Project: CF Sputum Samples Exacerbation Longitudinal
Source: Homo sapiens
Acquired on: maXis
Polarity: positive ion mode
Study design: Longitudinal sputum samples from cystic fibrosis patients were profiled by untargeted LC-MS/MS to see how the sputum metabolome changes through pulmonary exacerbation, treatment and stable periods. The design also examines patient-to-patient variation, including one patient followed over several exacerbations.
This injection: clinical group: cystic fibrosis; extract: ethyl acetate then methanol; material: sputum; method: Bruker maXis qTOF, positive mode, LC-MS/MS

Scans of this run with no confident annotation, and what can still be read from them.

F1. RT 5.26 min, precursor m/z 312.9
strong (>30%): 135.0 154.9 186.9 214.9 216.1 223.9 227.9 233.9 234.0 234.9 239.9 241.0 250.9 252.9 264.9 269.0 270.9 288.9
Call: Likely inorganic or metal-containing ion. (p = 0.65)

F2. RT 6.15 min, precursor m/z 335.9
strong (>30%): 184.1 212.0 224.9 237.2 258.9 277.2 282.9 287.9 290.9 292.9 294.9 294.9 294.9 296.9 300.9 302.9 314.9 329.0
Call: Likely inorganic or metal-containing ion. (p = 0.65)

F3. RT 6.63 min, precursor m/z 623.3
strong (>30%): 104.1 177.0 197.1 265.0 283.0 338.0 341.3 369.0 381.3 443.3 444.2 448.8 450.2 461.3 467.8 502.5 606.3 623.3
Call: Tentative composition C27H53NaO12P+. This ion alone may not settle the call.
